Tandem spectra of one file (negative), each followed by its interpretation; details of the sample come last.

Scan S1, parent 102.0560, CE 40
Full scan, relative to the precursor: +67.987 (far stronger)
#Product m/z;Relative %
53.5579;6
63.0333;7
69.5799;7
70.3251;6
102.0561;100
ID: Ion formula C4H8NO2-; adduct and structure open. This scan alone may not settle the call. Retention 10.3 min.

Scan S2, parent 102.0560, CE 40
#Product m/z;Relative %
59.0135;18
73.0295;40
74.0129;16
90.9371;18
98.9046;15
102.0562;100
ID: C4H8NO2-; most likely C4H9NO2 as [M-H]-. No structure assigned. (p = 0.90) The spectrum may be mixed. Retention 2.3 min.
Peak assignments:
- 59.0135: C2H3O2-
- 73.0295: C3H5O2-
- 102.0562: precursor
Ranked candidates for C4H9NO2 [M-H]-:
- 3-aminoisobutanoic acid, CC(CN)C(=O)O: 10%
- not listed: 90%

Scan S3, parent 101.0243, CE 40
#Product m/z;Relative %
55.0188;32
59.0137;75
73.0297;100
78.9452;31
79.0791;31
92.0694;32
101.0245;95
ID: Ion formula C4H5O3-; adduct and structure open. This scan alone may not settle the call. (p = 0.98). Retention 10.2 min.
Peak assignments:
- 55.0188: C3H3O-
- 59.0137: C2H3O2-
- 73.0297: C3H5O2-
- 101.0245: precursor

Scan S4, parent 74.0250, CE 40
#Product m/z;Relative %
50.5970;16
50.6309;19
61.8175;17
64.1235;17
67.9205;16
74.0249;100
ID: Ion formula C2H4NO2-; adduct and structure open. May be an in-source fragment. Retention 7.6 min.

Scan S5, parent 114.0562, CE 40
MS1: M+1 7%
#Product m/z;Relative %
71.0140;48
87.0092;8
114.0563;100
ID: C5H8NO2-; most likely C5H9NO2 as [M-H]-. No structure assigned. (p = 0.86). Retention 4.9 min.
Peak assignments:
- 71.0140: C3H3O2-
- 114.0563: precursor
Ranked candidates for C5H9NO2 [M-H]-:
- 2-aminocyclobutane-1-carboxylic acid, NC1CCC1C(=O)O: 7%
- 4-methylazetidine-2-carboxylic acid, CC1CC(C(=O)O)N1: 4%
- not listed: 89%

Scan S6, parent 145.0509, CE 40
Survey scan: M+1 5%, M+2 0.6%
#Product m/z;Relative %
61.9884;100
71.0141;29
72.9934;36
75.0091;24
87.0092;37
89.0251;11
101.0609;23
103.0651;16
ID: Ion formula C6H9O4-; adduct and structure open. (p = 0.98). Retention 6.1 min.
Peak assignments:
- 71.0141: C3H3O2-
- 72.9934: C2HO3-
- 75.0091: C2H3O3-
- 87.0092: C3H3O3-
- 89.0251: C3H5O3-
- 101.0609: C5H9O2-

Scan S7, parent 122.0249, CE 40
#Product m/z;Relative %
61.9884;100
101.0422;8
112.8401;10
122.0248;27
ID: Ion formula C6H4NO2-; adduct and structure open. Much of the strong signal is not assigned to this ion. The spectrum may be mixed. Retention 1.8 min.

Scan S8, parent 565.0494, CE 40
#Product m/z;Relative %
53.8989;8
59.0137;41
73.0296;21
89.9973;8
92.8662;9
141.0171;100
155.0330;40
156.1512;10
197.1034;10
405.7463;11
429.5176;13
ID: By mass alone: 73.0296 C3H5O2-, 59.0137 C2H3O2-. No confident formula. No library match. Retention 9.5 min.

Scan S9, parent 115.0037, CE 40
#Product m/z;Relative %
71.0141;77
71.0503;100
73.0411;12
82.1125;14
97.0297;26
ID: C4H3O4-; most likely C4H4O4 as [M-H]-. No structure assigned. The spectrum may be mixed. Retention 10.5 min.

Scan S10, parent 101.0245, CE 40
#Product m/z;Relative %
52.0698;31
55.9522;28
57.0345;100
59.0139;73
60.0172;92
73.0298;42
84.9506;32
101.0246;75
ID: Tentative composition C4H5O3-. May be an in-source fragment. (p = 0.84). Retention 3.4 min.
Peak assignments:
- 57.0345: C3H5O-
- 59.0139: C2H3O2-
- 73.0298: C3H5O2-
- 101.0246: precursor

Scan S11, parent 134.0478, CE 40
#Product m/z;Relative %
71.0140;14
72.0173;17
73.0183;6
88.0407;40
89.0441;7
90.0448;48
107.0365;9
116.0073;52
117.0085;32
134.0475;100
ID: Ion formula C5H4N5-; adduct and structure open. This scan alone may not settle the call. The spectrum may be mixed. Retention 11.4 min.

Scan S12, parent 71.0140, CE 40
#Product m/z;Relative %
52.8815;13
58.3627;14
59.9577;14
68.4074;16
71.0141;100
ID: Tentative composition C3H3O2-. This scan alone may not settle the call. The spectrum may be mixed. Retention 11.3 min.

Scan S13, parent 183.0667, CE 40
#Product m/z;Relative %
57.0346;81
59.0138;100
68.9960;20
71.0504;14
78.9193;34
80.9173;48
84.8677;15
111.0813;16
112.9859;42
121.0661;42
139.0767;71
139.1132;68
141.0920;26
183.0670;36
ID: C9H11O4-; most likely C9H12O4 as [M-H]-. No structure assigned. (p = 0.70) The spectrum may be mixed. Retention 6.1 min.
Peak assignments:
- 57.0346: C3H5O-
- 59.0138: C2H3O2-
- 71.0504: C4H7O-
- 111.0813: C7H11O-
- 121.0661: C8H9O-
- 139.0767: C8H11O2-
- 183.0670: precursor

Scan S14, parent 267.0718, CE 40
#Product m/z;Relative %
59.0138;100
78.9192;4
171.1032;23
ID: By mass alone: 59.0138 C2H3O2-. Formula candidates: C9H15O9-, score 0.78. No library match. The spectrum may be mixed. Retention 5.3 min.

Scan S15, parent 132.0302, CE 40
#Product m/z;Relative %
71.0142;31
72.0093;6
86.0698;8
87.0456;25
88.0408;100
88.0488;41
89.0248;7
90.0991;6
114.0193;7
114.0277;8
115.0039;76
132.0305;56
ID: Precursor loses NH3 to 115.0039, CO2 to 88.0408. By mass alone: 115.0039 C4H3O4-, 114.0193 C4H4NO3-, 89.0248 C3H5O3-, 88.0408 C3H6NO2-, 72.0093 C2H2NO2-, 71.0142 C3H3O2-. No confident formula. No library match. The spectrum may be mixed. Retention 7.9 min.

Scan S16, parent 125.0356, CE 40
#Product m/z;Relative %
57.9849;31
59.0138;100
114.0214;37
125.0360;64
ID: C5H5N2O2-; most likely C5H6N2O2 as [M-H]-. No structure assigned. (p = 0.77). Retention 11.2 min.
Peak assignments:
- 59.0138: C2H3O2-
- 125.0360: precursor
Ranked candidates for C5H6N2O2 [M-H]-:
- 6-methyl-1H-pyrimidine-2,4-dione, Cc1cc(=O)[nH]c(=O)[nH]1: 10%
- not listed: 90%

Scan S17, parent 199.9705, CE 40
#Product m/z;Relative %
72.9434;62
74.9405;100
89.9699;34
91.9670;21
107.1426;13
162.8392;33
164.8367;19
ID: Reads as inorganic or metal-containing ion. (p = 0.80) The spectrum may be mixed. Retention 7.2 min.

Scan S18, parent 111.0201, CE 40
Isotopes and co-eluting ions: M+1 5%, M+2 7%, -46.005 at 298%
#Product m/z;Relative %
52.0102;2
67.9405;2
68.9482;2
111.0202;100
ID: Ion formula C4H3N2O2-; adduct and structure open. Retention 5.3 min.

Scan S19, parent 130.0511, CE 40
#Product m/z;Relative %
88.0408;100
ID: Ion formula C5H8NO3-; adduct and structure open. This scan alone may not settle the call. (p = 0.98) The spectrum may be mixed. Retention 9.9 min.
Peak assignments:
- 88.0408: C3H6NO2-

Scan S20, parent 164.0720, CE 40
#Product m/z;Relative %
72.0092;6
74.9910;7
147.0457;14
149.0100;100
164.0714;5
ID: Ion formula C9H10NO2-; adduct and structure open. This scan alone may not settle the call. Much of the strong signal is not assigned to this ion. Retention 3.3 min.

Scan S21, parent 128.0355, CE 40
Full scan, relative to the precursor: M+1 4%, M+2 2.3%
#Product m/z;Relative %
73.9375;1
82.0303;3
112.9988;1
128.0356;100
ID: Ion formula C5H6NO3-; adduct and structure open. Retention 1.0 min.

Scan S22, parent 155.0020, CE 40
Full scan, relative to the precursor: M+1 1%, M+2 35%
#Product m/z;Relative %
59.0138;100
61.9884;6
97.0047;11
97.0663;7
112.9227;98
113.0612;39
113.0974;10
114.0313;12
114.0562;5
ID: By mass alone: 59.0138 C2H3O2-. No confident formula. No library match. Retention 7.2 min.

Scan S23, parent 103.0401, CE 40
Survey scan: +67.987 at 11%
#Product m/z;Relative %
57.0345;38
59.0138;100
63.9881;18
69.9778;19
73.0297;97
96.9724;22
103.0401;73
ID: Ion formula C4H7O3-; adduct and structure open. This scan alone may not settle the call. (p = 0.98). Retention 1.5 min.
Peak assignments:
- 57.0345: C3H5O-
- 59.0138: C2H3O2-
- 73.0297: C3H5O2-
- 103.0401: precursor

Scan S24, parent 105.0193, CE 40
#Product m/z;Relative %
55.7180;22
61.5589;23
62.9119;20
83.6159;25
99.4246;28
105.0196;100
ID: Ion formula C3H5O4-; adduct and structure open. This scan alone may not settle the call. The spectrum may be mixed. Retention 4.7 min.

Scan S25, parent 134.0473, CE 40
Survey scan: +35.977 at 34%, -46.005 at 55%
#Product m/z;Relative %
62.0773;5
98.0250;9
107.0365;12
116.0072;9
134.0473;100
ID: Ion formula C5H4N5-; adduct and structure open. Retention 7.8 min.

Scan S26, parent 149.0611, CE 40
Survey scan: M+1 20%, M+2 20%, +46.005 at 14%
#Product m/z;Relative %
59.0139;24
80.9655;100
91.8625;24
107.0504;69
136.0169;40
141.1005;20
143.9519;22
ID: C9H9O2-; most likely C9H10O2 as [M-H]-. No structure assigned. Much of the strong signal is not assigned to this ion. Retention 5.3 min.

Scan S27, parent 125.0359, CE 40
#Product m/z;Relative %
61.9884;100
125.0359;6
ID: Tentative composition C5H5N2O2-. Much of the strong signal is not assigned to this ion. The spectrum may be mixed. Retention 4.3 min.

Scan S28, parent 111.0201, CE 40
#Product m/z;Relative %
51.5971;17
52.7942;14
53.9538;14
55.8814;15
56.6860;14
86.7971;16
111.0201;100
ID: Ion formula C4H3N2O2-; adduct and structure open. This scan alone may not settle the call. The spectrum may be mixed. Retention 8.7 min.

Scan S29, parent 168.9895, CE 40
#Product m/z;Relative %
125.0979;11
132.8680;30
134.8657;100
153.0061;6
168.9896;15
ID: Reads as inorganic or metal-containing ion. (p = 0.80). Retention 3.0 min.

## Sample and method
Source: Mus musculus
Instrument: Thermo Q Exactive Plus Orbitrap
Preparation in this study: BMDMs extracted with cold 80:20 methanol/water; HILIC XBridge Amide column, pH 9 ammonium acetate/hydroxide and acetonitrile gradient; Q Exactive, positive/negative polarity switching, data-dependent MS2.
Time: 16 hours
Dose: 20 ng/mL
Genotype: wild type
Treatment: IL-4
Material: bone marrow-derived macrophages
Title: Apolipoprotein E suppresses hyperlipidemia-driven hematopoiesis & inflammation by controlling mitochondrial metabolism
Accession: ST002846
